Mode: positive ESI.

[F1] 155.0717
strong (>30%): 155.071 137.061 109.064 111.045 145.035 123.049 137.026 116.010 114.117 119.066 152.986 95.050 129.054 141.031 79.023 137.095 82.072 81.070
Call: Losses from the precursor: H2O to 137.061, C2H4O2 to 95.050, C2H2O3 to 81.070. Fragments with one fitting formula: 95.050 C6H7O+, 81.070 C6H9+. Eluted at 86 s.

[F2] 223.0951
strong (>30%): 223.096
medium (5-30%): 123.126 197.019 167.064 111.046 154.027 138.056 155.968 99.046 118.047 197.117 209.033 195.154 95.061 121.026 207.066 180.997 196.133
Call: Tentative composition C12H15O4+. A better scan would help confirm this. Much of the strong signal is not assigned to this ion. Eluted at 87 s.

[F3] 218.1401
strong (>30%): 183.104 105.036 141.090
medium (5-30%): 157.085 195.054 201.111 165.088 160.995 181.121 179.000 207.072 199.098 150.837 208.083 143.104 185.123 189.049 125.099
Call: Tentative composition C10H20NO4+. A better scan would help confirm this. Much of the strong signal is not assigned to this ion. Eluted at 87 s.

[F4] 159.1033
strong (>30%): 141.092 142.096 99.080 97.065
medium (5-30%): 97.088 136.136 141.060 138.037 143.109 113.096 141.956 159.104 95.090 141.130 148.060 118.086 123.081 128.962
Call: Losses from the precursor: H2O to 141.092, 2 H2O to 123.081. Fragments with one fitting formula: 113.096 C7H13O+, 97.065 C6H9O+. Eluted at 89 s.

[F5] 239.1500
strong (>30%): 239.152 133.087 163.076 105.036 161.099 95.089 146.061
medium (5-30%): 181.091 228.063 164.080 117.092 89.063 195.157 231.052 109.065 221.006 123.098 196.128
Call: No confident match or formula. Eluted at 90 s.

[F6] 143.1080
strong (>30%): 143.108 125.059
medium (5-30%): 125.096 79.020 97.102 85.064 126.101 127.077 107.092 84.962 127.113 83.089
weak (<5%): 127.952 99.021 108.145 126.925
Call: Losses from the precursor: H2O to 125.096, CH2O2 to 97.102. Fragments with one fitting formula: 97.102 C7H13+. Eluted at 92 s.

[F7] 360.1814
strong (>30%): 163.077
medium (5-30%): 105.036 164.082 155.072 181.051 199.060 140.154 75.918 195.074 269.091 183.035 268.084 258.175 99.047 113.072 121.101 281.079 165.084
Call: Tentative composition C20H26NO5+. Much of the strong signal is not assigned to this ion. Eluted at 92 s.

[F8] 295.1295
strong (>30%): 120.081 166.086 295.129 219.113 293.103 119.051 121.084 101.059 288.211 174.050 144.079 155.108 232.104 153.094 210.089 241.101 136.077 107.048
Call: Tentative composition C14H19N2O5+. Eluted at 95 s.

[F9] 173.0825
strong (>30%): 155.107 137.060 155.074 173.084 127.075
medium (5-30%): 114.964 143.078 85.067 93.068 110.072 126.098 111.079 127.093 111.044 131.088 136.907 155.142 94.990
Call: Losses from the precursor: 2 H2O to 137.060. Eluted at 96 s.

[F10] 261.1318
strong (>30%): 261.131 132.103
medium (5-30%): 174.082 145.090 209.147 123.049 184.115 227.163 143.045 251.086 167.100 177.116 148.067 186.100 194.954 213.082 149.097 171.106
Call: Not annotated. Eluted at 96 s.

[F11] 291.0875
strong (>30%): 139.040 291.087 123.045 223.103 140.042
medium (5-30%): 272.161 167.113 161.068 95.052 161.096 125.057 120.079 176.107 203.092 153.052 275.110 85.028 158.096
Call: Fragments with one fitting formula: 158.096 C11H12N+, 85.028 C4H5O2+. Eluted at 99 s.

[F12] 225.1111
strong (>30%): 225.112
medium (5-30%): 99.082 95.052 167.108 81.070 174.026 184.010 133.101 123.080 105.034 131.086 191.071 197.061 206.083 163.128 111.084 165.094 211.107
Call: Tentative composition C12H17O4+. The call may need more than this one scan. Eluted at 99 s.

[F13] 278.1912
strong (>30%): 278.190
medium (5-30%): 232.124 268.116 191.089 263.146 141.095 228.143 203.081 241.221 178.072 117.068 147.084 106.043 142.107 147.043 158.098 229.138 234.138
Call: Tentative composition C20H24N+. Much of the strong signal is not assigned to this ion. Eluted at 99 s.

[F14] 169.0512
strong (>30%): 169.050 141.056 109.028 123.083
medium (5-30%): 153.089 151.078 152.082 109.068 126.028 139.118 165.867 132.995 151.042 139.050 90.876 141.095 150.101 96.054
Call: Losses from the precursor: CO to 141.056, C2H4O2 to 109.028. Fragments with one fitting formula: 109.028 C6H5O2+. Eluted at 103 s.

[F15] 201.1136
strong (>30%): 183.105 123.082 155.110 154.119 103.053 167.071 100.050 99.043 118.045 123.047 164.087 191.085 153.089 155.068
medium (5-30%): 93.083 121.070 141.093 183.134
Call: Tentative composition C10H17O4+. A better scan would help confirm this. Much of the strong signal is not assigned to this ion. Eluted at 103 s.

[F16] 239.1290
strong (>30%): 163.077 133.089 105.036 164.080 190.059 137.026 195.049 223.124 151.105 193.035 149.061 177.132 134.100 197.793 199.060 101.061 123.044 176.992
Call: Tentative composition C13H19O4+. A better scan would help confirm this. Much of the strong signal is not assigned to this ion. Eluted at 103 s.

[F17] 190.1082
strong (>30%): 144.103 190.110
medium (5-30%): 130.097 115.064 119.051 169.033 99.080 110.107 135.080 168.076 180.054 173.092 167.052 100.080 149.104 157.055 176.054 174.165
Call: Tentative composition C8H16NO4+. Much of the strong signal is not assigned to this ion. Eluted at 106 s.

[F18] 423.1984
strong (>30%): 223.095 [C12H15O4+] 225.111 [C12H17O4+]
medium (5-30%): 225.073 [C9H14NaO5+] 180.986 224.103 [C12H16O4+•] 199.005 184.134 206.046 324.140 181.085 [C10H13O3+] 239.142 [C17H19O+] 323.121 311.132 183.106 152.996 207.090 291.093 341.051
Call: Tentative composition C20H32NaO8+. A better scan would help confirm this. Confidence 0.79. Eluted at 106 s.

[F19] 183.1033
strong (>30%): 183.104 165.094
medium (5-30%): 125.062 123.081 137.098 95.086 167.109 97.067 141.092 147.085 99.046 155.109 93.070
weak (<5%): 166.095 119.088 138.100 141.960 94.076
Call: Losses from the precursor: C2H2O to 141.092, CH2O2 to 137.098, C2H4O2 to 123.081. Fragments with one fitting formula: 123.081 C8H11O+, 95.086 C7H11+, 93.070 C7H9+. Eluted at 107 s.

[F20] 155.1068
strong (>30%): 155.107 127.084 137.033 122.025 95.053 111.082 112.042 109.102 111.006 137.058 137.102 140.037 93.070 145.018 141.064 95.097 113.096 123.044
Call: Ion formula C9H15O2+; adduct and structure open. Much of the strong signal is not assigned to this ion. Eluted at 108 s.

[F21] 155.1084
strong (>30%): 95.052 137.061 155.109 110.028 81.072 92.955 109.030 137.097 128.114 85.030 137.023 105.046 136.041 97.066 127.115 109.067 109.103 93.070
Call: Losses from the precursor: H2O to 137.097, CH2O2 to 109.103, C2H6O to 109.067. Fragments with one fitting formula: 93.070 C7H9+. Eluted at 109 s.

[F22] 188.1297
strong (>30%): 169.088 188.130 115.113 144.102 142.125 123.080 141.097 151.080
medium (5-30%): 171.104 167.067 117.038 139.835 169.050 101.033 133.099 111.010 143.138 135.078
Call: Fragments with one fitting formula: 144.102 C7H14NO2+. Eluted at 110 s.

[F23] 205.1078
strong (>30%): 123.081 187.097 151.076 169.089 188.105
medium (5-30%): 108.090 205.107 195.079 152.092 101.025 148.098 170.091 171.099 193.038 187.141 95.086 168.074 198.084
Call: Ion formula C9H17O5+; adduct and structure open. A better scan would help confirm this. Much of the strong signal is not assigned to this ion. Eluted at 111 s.

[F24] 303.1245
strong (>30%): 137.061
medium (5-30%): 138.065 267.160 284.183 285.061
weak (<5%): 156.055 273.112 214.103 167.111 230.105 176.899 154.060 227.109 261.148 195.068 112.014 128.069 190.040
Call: Tentative composition C17H19O5+. A better scan would help confirm this. Much of the strong signal is not assigned to this ion. Eluted at 112 s.

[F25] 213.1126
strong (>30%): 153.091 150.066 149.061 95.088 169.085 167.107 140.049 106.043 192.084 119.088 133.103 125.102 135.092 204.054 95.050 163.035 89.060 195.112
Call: Losses from the precursor: CH2O2 to 167.107, C2H4O2 to 153.091. Fragments with one fitting formula: 153.091 C9H13O2+, 89.060 C4H9O2+. Eluted at 112 s.

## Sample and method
Organism: Homo sapiens
Instrument: maXis
Preparation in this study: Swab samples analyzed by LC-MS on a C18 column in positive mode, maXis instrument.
This injection: method: C18 column, positive mode, maXis; material: skin swab, head
Study: Surferbiome London
